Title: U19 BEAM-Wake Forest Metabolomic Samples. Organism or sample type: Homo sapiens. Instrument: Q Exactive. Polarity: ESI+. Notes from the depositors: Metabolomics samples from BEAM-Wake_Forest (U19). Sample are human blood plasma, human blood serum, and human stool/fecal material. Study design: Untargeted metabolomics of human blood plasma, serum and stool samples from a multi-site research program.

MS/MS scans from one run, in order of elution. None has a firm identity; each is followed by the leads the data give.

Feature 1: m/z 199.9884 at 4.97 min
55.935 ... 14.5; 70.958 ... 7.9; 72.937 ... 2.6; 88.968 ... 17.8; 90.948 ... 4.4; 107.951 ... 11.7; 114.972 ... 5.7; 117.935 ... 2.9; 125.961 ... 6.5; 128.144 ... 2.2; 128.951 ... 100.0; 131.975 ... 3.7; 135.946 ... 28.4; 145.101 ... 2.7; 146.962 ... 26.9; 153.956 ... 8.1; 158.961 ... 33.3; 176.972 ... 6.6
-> Likely inorganic or metal-containing ion.

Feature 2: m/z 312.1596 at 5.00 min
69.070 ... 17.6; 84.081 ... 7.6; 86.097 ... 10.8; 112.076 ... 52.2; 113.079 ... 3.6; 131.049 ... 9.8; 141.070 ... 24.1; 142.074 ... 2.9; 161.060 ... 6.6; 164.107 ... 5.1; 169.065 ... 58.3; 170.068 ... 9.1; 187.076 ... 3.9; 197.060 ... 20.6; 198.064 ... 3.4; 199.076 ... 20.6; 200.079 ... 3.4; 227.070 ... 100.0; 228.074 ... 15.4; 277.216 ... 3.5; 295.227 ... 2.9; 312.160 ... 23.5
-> Likely Piperettine, O=C(C=CC=CC=Cc1ccc2c(c1)OCO2)N1CCCCC1 (C19H21NO3, [M+H]+).
Candidates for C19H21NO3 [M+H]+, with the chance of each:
Piperettine, O=C(C=CC=CC=Cc1ccc2c(c1)OCO2)N1CCCCC1: 72%
something else: 28%

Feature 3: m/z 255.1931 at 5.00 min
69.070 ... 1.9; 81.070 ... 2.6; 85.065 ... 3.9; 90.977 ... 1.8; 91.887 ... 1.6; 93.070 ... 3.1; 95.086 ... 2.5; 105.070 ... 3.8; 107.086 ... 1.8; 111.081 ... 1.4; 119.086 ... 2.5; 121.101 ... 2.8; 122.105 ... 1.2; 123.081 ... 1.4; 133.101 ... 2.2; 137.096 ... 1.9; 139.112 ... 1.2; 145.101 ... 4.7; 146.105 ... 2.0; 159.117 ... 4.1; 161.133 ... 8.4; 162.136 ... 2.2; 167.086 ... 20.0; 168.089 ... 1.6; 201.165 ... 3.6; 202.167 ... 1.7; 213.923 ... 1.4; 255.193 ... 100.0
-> Ion formula C13H28NaO3+; adduct and structure open. This ion alone may not settle the call.
